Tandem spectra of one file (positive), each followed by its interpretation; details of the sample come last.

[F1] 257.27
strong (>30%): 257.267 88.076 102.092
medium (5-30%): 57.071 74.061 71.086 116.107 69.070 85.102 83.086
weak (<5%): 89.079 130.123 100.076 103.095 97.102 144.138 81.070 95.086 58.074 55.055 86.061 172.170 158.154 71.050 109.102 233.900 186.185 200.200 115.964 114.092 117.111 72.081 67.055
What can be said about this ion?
Unassigned. tR 7.1 min.

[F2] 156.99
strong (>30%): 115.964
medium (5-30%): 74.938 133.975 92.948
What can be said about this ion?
Reads as inorganic or metal-containing ion. (p = 0.80). tR 7.0 min.

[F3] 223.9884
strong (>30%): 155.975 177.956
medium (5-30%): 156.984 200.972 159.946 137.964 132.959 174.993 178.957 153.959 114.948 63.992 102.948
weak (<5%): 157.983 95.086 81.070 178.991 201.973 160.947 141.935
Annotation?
Reads as inorganic or metal-containing ion. (p = 0.80). tR 7.1 min.

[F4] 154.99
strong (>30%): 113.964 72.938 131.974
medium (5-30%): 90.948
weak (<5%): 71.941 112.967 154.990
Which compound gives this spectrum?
Reads as inorganic or metal-containing ion. (p = 0.80). tR 7.1 min.

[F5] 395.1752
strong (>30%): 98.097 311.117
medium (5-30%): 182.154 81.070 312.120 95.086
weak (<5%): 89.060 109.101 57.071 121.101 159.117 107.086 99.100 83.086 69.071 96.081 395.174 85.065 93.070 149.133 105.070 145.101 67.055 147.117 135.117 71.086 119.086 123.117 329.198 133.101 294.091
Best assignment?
Low-mass fragments fit 98.097 C6H12N+, 95.086 C7H11+, 81.070 C6H9+. tR 7.1 min.

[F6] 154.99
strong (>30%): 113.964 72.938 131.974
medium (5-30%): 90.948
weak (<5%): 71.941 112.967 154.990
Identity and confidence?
Reads as inorganic or metal-containing ion. (p = 0.80). tR 7.0 min.

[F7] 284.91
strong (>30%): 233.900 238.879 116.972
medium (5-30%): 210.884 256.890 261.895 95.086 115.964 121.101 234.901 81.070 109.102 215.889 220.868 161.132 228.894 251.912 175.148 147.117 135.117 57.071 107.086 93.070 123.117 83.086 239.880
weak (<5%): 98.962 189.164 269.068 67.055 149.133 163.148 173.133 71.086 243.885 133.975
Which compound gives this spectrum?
Reads as inorganic or metal-containing ion. (p = 0.80). tR 7.1 min.

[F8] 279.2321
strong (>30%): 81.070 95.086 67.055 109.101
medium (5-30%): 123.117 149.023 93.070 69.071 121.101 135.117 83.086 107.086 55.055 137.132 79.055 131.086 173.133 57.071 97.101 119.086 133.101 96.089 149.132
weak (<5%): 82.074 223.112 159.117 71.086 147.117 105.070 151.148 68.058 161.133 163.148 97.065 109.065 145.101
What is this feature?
Low-mass fragments fit 149.132 C11H17+, 137.132 C10H17+, 135.117 C10H15+, 133.101 C10H13+, 123.117 C9H15+, 121.101 C9H13+, 119.086 C9H11+, 109.101 C8H13+, 107.086 C8H11+, 97.101 C7H13+, 95.086 C7H11+, 93.070 C7H9+, 83.086 C6H11+, 81.070 C6H9+, 79.055 C6H7+. tR 7.1 min.

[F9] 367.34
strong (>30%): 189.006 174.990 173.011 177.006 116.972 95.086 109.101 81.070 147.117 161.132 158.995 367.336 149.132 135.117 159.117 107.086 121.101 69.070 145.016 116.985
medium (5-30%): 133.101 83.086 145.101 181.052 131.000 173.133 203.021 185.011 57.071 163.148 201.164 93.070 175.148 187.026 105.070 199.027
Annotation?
Low-mass fragments fit 163.148 C12H19+, 161.132 C12H17+, 159.117 C12H15+, 149.132 C11H17+, 147.117 C11H15+, 145.101 C11H13+, 135.117 C10H15+, 133.101 C10H13+, 121.101 C9H13+, 109.101 C8H13+, 107.086 C8H11+, 105.070 C8H9+, 95.086 C7H11+, 93.070 C7H9+, 83.086 C6H11+, 81.070 C6H9+. tR 7.1 min.

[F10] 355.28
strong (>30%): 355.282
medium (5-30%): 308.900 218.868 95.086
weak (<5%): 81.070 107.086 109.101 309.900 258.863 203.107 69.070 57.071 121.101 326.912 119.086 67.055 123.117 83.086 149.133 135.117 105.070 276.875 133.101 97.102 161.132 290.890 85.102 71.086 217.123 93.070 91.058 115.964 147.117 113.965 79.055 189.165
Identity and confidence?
Low-mass fragments fit 149.133 C11H17+, 147.117 C11H15+, 135.117 C10H15+, 133.101 C10H13+, 123.117 C9H15+, 121.101 C9H13+, 119.086 C9H11+, 109.101 C8H13+, 107.086 C8H11+, 105.070 C8H9+, 97.102 C7H13+, 95.086 C7H11+, 93.070 C7H9+, 85.102 C6H13+, 83.086 C6H11+, 81.070 C6H9+, 71.086 C5H11+, 69.070 C5H9+, 67.055 C5H7+. tR 7.1 min.

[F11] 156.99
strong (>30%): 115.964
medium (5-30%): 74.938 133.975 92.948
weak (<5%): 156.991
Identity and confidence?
Reads as inorganic or metal-containing ion. (p = 0.80). tR 7.1 min.

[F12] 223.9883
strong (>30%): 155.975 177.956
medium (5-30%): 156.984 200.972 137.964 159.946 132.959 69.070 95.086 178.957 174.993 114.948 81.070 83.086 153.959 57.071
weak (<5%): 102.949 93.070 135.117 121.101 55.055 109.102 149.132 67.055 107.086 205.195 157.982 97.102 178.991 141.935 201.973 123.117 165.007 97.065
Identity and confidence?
Reads as inorganic or metal-containing ion. (p = 0.80). tR 7.0 min.

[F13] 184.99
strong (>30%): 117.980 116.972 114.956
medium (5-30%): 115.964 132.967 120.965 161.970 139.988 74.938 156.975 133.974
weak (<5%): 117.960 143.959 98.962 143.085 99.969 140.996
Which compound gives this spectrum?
Reads as inorganic or metal-containing ion. (p = 0.80). tR 7.1 min.

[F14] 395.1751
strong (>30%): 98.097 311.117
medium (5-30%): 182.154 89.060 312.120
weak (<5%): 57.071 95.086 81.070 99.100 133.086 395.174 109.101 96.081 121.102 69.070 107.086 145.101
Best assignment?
Low-mass fragments fit 98.097 C6H12N+, 89.060 C4H9O2+. tR 7.1 min.

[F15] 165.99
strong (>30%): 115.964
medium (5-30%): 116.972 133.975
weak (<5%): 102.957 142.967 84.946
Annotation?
Reads as inorganic or metal-containing ion. (p = 0.80). tR 7.1 min.

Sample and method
Organism: Euphorbiaceae
Instrument: Q-Exactive Plus
Preparation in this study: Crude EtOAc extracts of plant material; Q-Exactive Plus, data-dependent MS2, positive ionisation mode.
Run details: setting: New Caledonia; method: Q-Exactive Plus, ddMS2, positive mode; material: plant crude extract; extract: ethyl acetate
Project: New Caledonian Euphorbiaceae part1
